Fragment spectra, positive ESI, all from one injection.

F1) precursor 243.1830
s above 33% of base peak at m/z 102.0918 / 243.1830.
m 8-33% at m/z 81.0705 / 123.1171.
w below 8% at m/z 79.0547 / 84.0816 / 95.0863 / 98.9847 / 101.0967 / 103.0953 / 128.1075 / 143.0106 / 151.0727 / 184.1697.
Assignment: By mass alone: 123.1171 C9H15+, 102.0918 C5H12NO+, 81.0705 C6H9+. RT = 169 s

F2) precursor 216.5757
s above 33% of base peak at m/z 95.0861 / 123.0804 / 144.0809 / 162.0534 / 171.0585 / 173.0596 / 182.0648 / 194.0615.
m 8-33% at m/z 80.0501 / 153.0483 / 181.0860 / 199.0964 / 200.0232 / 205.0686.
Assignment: No confident match or formula. RT = 201 s

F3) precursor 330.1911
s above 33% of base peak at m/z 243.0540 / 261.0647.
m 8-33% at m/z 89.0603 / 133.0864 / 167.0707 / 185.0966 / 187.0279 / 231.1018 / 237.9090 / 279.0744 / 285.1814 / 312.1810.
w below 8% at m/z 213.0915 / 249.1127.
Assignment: By mass alone: 167.0707 C9H11O3+, 133.0864 C6H13O3+, 89.0603 C4H9O2+. RT = 171 s

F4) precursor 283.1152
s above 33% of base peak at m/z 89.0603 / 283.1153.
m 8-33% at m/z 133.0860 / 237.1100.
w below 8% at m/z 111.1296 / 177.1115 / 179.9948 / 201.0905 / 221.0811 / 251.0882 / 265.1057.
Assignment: Tentative composition C12H20NaO6+. A better scan would help confirm this. RT = 182 s.
Peak formulas, by exact mass: 283.1153 C12H20NaO6+ (precursor); 265.1057 C12H18NaO5+ (loss of H2O); 237.1100 C11H18NaO4+ (loss of CH2O2); 133.0860 C6H13O3+; 89.0603 C4H9O2+

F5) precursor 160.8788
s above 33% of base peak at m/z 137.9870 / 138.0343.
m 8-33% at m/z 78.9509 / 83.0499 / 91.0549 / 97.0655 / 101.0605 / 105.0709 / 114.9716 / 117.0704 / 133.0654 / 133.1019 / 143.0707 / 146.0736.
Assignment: Unassigned. RT = 200 s

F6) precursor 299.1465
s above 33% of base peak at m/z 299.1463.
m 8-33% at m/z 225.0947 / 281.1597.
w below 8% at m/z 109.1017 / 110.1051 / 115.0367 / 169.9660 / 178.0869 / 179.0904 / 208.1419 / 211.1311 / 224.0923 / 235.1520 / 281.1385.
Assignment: By mass alone: 109.1017 C8H13+. RT = 192 s

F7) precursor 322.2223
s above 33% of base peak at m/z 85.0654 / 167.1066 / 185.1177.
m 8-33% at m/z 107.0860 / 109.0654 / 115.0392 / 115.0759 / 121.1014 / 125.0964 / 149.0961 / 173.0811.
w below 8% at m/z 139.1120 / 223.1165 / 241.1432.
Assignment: C15H32NO6+; most likely C15H28O6 as [M+NH4]+. No structure assigned. RT = 188 s.
Peak formulas, by exact mass: 241.1432 C13H21O4+ (loss of C2H11NO2); 173.0811 C8H13O4+; 167.1066 C10H15O2+; 149.0961 C10H13O+; 139.1120 C9H15O+; 125.0964 C8H13O+; 121.1014 C9H13+; 115.0759 C6H11O2+; 115.0392 C5H7O3+; 109.0654 C7H9O+; 107.0860 C8H11+; 85.0654 C5H9O+

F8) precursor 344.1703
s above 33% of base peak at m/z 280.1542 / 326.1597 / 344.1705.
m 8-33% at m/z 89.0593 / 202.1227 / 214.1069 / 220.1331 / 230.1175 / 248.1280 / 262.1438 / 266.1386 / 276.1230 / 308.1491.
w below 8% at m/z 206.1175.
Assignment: C16H26NO7+; most likely C16H25NO7 as [M+H]+. No structure assigned. RT = 189 s.
Peak formulas, by exact mass: 344.1705 C16H26NO7+ (precursor); 280.1542 C15H22NO4+ (loss of CH2O2 + H2O); 276.1230 C15H18NO4+ (loss of CH8O3); 266.1386 C14H20NO4+ (loss of C2H6O3); 262.1438 C15H20NO3+ (loss of CH6O4); 248.1280 C14H18NO3+ (loss of C2H8O4); 230.1175 C14H16NO2+; 220.1331 C13H18NO2+; 206.1175 C12H16NO2+; 202.1227 C13H16NO+; 89.0593 C4H9O2+

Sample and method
Organism: Pseudo-nitzschia multiseries
Mass spectrometer: Q Exactive
Extract: 20% methanol
Method: Q Exactive, positive mode, top5 DDA
Material: cell extract
Study: Pseudonitzschia Cell Extracts 191228
Repository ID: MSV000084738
